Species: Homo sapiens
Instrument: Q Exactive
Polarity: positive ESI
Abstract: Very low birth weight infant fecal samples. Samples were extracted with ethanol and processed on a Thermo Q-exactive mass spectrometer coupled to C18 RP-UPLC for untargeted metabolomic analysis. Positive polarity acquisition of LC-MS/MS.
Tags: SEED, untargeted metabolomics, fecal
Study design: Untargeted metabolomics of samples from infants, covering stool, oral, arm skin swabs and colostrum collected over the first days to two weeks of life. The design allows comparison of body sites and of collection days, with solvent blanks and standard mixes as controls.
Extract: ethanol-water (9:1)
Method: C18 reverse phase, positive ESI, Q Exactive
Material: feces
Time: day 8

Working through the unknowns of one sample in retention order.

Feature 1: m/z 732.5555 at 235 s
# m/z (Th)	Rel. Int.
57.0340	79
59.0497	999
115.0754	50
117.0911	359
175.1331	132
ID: By mass alone: 59.0497 C3H7O+, 57.0340 C3H5O+. Formula candidates: C40H79NO8P+ 0.45.

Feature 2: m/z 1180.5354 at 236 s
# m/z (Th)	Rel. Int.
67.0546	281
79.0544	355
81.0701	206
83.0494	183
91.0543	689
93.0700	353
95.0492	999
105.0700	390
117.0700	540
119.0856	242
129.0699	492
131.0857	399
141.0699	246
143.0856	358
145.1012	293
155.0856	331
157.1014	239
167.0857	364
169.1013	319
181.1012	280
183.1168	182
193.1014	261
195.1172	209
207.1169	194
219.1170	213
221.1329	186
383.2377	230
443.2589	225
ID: By mass alone: 169.1013 C13H13+, 157.1014 C12H13+, 155.0856 C12H11+, 145.1012 C11H13+, 143.0856 C11H11+, 141.0699 C11H9+, 131.0857 C10H11+, 129.0699 C10H9+, 119.0856 C9H11+, 117.0700 C9H9+, 105.0700 C8H9+, 93.0700 C7H9+, 91.0543 C7H7+, 81.0701 C6H9+, 79.0544 C6H7+, 67.0546 C5H7+. Often a marker: 91.0543 (benzyl or tropylium); isomers are possible.

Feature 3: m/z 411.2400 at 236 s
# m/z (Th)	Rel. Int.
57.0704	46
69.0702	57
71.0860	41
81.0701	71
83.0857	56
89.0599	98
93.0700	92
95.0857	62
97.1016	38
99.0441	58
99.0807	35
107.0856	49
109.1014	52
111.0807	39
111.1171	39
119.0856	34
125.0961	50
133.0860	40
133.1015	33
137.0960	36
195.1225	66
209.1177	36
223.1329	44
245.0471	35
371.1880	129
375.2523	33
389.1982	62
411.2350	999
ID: By mass alone: 133.1015 C10H13+, 119.0856 C9H11+, 111.1171 C8H15+, 109.1014 C8H13+, 107.0856 C8H11+, 97.1016 C7H13+, 95.0857 C7H11+, 93.0700 C7H9+, 89.0599 C4H9O2+, 83.0857 C6H11+, 81.0701 C6H9+, 71.0860 C5H11+, 69.0702 C5H9+, 57.0704 C4H9+. Often a marker: 89.0599 (polyethylene glycol unit); isomers are possible.

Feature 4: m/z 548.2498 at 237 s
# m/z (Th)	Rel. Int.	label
55.0548	138	C4H7+
57.0703	128	C4H9+
59.0497	148	C3H7O+
67.0546	124	C5H7+
69.0704	103	C5H9+
71.0860	102	C5H11+
81.0702	239	C6H9+
83.0858	157	C6H11+
89.0598	140	C4H9O2+
93.0701	154	C7H9+
95.0856	230	C7H11+
97.1013	257	C7H13+
99.0443	109	C5H7O2+
105.0334	157	C7H5O+
107.0858	208	C8H11+
109.1012	227	C8H13+
111.0807	127	C7H11O+
121.1013	143	C9H13+
123.0806	111	C8H11O+
125.0962	383	C8H13O+
149.0599	999	C9H9O2+
163.0753	269	C10H11O2+
189.1124	131	C9H17O4+
193.0857	216	C11H13O3+
213.1126	124	C11H17O4+
227.1278	242	C12H19O4+
245.1380	118	C12H21O5+
492.4046	175
ID: Ion formula probably C28H38NO10+. (p = 0.57).
Ranked candidates for C28H34O10 [M+NH4]+: bis[2-(2-benzoyloxyethoxy)ethyl] hexanedioate, O=C(CCCCC(=O)OCCOCCOC(=O)c1ccccc1)OCCOCCOC(=O)c1ccccc1: 0.30; not listed: 0.70

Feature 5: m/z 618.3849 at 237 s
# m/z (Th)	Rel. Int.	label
55.0548	102	C4H7+
59.0496	172	C3H7O+
67.0546	127	C5H7+
81.0702	234	C6H9+
83.0858	183	C6H11+
89.0598	180	C4H9O2+
93.0701	108	C7H9+
95.0855	163	C7H11+
97.1013	287	C7H13+
107.0856	175	C8H11+
109.1012	144	C8H13+
111.0805	131	C7H11O+
121.1015	92	C9H13+
123.1170	185	C9H15+
125.0962	519	C8H13O+
133.0858	117	C6H13O3+
133.1011	118	C10H13+
153.0910	104	C9H13O2+
171.1022	100	C9H15O3+
187.1333	137	C10H19O3+
189.1121	406	C9H17O4+
227.1279	999	C12H19O4+
228.1312	124
245.1376	100	C12H21O5+
397.2229	211	C21H33O7+
413.2540	383	C22H37O7+
415.2337	195	C21H35O8+
583.3492	133	C31H51O10+ (H2O + NH3 lost)
ID: Ion formula probably C31H56NO11+.

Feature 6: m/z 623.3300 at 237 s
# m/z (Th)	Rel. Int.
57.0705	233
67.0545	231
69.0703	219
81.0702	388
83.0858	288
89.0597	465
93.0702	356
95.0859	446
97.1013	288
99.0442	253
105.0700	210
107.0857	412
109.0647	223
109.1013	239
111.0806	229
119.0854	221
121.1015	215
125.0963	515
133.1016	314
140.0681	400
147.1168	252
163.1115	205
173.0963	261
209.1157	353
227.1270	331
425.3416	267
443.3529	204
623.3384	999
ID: By mass alone: 147.1168 C11H15+, 133.1016 C10H13+, 121.1015 C9H13+, 119.0854 C9H11+, 109.1013 C8H13+, 107.0857 C8H11+, 105.0700 C8H9+, 97.1013 C7H13+, 95.0859 C7H11+, 93.0702 C7H9+, 89.0597 C4H9O2+, 83.0858 C6H11+, 81.0702 C6H9+, 69.0703 C5H9+, 67.0545 C5H7+, 57.0705 C4H9+. Often a marker: 89.0597 (polyethylene glycol unit); isomers are possible.

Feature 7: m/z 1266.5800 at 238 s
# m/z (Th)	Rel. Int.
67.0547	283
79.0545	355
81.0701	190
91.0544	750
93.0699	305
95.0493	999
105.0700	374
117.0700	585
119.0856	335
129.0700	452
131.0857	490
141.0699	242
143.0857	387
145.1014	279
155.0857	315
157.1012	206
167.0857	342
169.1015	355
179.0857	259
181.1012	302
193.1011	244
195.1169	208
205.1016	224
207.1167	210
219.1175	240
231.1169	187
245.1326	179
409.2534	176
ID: By mass alone: 169.1015 C13H13+, 157.1012 C12H13+, 155.0857 C12H11+, 145.1014 C11H13+, 143.0857 C11H11+, 141.0699 C11H9+, 131.0857 C10H11+, 129.0700 C10H9+, 119.0856 C9H11+, 117.0700 C9H9+, 105.0700 C8H9+, 93.0699 C7H9+, 91.0544 C7H7+, 81.0701 C6H9+, 79.0545 C6H7+, 67.0547 C5H7+. Often a marker: 91.0544 (benzyl or tropylium); isomers are possible.

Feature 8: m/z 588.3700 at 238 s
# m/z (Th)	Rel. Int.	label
55.0548	85	C4H7+
59.0497	999	C3H7O+
67.0546	93	C5H7+
71.0495	106	C4H7O+
79.0545	78	C6H7+
81.0701	134	C6H9+
83.0493	105	C5H7O+
83.0859	77	C6H11+
85.0650	107	C5H9O+
89.0599	163	C4H9O2+
93.0701	121	C7H9+
95.0493	93	C6H7O+
95.0856	171	C7H11+
97.1013	185	C7H13+
99.0443	82	C5H7O2+
107.0856	213	C8H11+
109.0649	100	C7H9O+
109.1013	100	C8H13+
111.0804	63	C7H11O+
121.1013	64	C9H13+
123.0806	86	C8H11O+
125.0962	316	C8H13O+
133.1013	69	C10H13+
143.1067	154	C8H15O2+
189.1122	124	C9H17O4+
227.1282	252	C12H19O4+
245.1380	113	C12H21O5+
291.1959	92	C18H27O3+
ID: Likely formula C30H50O10 ([M+NH4]+, ion C30H54NO10+). (p = 0.87)

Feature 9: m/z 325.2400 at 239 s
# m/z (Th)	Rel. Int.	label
55.0547	292	C4H7+
57.0704	378	C4H9+
67.0546	453	C5H7+
69.0703	458	C5H9+
71.0858	477	C5H11+
79.0545	261	C6H7+
81.0701	902	C6H9+
83.0857	480	C6H11+
93.0700	525	C7H9+
95.0856	999	C7H11+
97.1013	264	C7H13+
99.0806	278	C6H11O+
105.0700	266	C8H9+
107.0855	475	C8H11+
109.1013	567	C8H13+
119.0858	283	C9H11+
121.1012	484	C9H13+
123.0804	705	C8H11O+
125.0962	704	C8H13O+
135.1169	337	C10H15+ (C9H18O4 lost)
151.0754	309	C9H11O2+ (C10H22O2 lost)
151.1116	306	C10H15O+ (C9H18O3 lost)
167.1430	504	C11H19O+ (C8H14O3 lost)
273.1843	438	C18H25O2+ (CH8O2 lost)
279.2312	350	C18H31O2+ (CH2O2 lost)
291.1949	571	C18H27O3+ (CH6O lost)
307.2264	458	C19H31O3+ (H2O lost)
325.2361	288	precursor
ID: Ion formula probably C19H33O4+. (p = 0.72)

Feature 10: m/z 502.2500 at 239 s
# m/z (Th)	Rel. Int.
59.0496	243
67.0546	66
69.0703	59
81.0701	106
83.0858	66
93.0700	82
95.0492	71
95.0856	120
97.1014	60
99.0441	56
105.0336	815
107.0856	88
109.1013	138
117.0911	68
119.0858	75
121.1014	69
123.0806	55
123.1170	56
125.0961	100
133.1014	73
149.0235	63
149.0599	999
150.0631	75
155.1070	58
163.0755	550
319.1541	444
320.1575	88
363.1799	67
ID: By mass alone: 133.1014 C10H13+, 123.1170 C9H15+, 121.1014 C9H13+, 119.0858 C9H11+, 109.1013 C8H13+, 107.0856 C8H11+, 97.1014 C7H13+, 95.0856 C7H11+, 93.0700 C7H9+, 83.0858 C6H11+, 81.0701 C6H9+, 69.0703 C5H9+, 67.0546 C5H7+, 59.0496 C3H7O+.

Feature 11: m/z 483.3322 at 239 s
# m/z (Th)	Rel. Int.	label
55.0548	134	C4H7+
57.0704	136	C4H9+
67.0546	146	C5H7+
71.0859	121	C5H11+
81.0701	167	C6H9+
83.0857	159	C6H11+
89.0598	154
93.0700	139	C7H9+
95.0856	290	C7H11+
97.1013	300	C7H13+
107.0857	185	C8H11+
109.1013	143	C8H13+
123.0805	684	C8H11O+
125.0962	433	C8H13O+
135.0804	94	C9H11O+
163.0758	122	C10H11O2+
180.9897	325
189.1123	184	C9H17O4+
287.2007	99
401.3055	236	C26H41O3+ (CH6O4 lost)
411.2890	153	C27H39O3+ (H8O4 lost)
419.3166	135	C26H43O4+ (CH2O2 + H2O lost)
429.3002	652	C27H41O4+ (3 H2O lost)
430.3030	191
447.3100	999	C27H43O5+ (2 H2O lost)
448.3138	337
465.3213	749	C27H45O6+ (H2O lost)
466.3247	254
ID: Ion formula C27H47O7+; adduct and structure open. A better scan would help confirm this. (p = 0.92)

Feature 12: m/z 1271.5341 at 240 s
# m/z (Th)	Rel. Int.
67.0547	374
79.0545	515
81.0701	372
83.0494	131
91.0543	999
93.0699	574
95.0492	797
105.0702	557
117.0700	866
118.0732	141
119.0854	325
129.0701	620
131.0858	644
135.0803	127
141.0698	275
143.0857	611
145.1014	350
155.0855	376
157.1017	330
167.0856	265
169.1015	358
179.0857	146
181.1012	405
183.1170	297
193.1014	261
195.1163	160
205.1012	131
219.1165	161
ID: By mass alone: 169.1015 C13H13+, 157.1017 C12H13+, 155.0855 C12H11+, 145.1014 C11H13+, 143.0857 C11H11+, 141.0698 C11H9+, 131.0858 C10H11+, 129.0701 C10H9+, 119.0854 C9H11+, 117.0700 C9H9+, 105.0702 C8H9+, 93.0699 C7H9+, 91.0543 C7H7+, 81.0701 C6H9+, 79.0545 C6H7+, 67.0547 C5H7+. Often a marker: 91.0543 (benzyl or tropylium); isomers are possible.

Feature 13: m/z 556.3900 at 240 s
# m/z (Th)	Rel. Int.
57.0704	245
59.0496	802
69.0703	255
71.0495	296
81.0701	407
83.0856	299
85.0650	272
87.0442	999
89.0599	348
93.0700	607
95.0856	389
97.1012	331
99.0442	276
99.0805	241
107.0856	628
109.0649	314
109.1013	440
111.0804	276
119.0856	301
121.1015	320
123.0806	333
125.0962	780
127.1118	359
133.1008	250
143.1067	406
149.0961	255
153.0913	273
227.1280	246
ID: By mass alone: 133.1008 C10H13+, 121.1015 C9H13+, 119.0856 C9H11+, 109.1013 C8H13+, 107.0856 C8H11+, 97.1012 C7H13+, 95.0856 C7H11+, 93.0700 C7H9+, 89.0599 C4H9O2+, 87.0442 C4H7O2+, 83.0856 C6H11+, 81.0701 C6H9+, 69.0703 C5H9+, 59.0496 C3H7O+, 57.0704 C4H9+. Often a marker: 89.0599 (polyethylene glycol unit); isomers are possible.

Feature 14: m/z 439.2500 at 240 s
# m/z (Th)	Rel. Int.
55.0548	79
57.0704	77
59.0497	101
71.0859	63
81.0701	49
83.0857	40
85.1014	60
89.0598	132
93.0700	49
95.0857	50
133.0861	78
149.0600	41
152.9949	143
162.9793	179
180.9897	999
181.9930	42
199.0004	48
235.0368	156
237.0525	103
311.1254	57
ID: By mass alone: 95.0857 C7H11+, 89.0598 C4H9O2+, 85.1014 C6H13+, 71.0859 C5H11+, 59.0497 C3H7O+, 57.0704 C4H9+, 55.0548 C4H7+.

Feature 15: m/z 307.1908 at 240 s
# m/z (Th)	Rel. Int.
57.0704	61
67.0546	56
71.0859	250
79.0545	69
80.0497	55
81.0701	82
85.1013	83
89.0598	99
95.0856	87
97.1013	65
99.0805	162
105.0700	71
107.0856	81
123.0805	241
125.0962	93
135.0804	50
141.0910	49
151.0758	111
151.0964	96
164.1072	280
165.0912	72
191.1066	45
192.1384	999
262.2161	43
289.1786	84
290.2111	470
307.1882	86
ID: Ion formula C18H27O4+; adduct and structure open. A better scan would help confirm this. Much of the strong signal is not assigned to this ion.
